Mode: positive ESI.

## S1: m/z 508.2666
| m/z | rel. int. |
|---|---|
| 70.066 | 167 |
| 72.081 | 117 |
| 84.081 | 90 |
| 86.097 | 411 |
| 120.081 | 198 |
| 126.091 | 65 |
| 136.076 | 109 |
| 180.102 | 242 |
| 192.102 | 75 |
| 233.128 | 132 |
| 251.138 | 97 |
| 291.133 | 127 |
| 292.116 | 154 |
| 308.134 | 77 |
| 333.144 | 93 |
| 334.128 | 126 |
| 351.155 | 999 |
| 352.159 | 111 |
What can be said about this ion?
By mass alone: 120.081 C8H10N+, 86.097 C5H12N+, 84.081 C5H10N+, 72.081 C4H10N+, 70.066 C4H8N+. Commonly read as 120.081 (phenylalanine immonium), 86.097 (leucine or isoleucine immonium), 70.066 (proline immonium), though other structures fit. Tentative formulas, best first: C21H44NNaO9P+ (score 0.13, explains 96%). Retention time: 2.8 min.

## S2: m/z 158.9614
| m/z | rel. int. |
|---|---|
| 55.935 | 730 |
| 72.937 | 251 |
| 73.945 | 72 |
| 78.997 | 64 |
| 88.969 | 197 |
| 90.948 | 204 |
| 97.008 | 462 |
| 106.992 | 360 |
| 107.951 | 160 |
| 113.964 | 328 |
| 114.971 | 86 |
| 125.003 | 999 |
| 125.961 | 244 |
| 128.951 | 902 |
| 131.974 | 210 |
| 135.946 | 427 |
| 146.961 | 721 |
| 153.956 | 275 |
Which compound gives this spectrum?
Likely inorganic or metal-containing ion. Retention time: 2.8 min.

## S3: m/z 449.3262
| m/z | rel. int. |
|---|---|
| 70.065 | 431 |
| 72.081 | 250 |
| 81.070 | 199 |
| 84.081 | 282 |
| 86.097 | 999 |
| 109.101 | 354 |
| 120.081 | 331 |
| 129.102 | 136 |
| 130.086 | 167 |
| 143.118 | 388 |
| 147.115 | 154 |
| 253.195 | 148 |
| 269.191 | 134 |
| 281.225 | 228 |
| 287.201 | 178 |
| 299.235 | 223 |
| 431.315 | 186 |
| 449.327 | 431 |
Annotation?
Mass differences fit H2O to 431.315. By mass alone: 120.081 C8H10N+, 109.101 C8H13+, 86.097 C5H12N+, 84.081 C5H10N+, 81.070 C6H9+, 72.081 C4H10N+, 70.065 C4H8N+. Commonly read as 120.081 (phenylalanine immonium), 86.097 (leucine or isoleucine immonium), 84.081 (lysine or pipecolate immonium), though other structures fit. Retention time: 2.8 min.
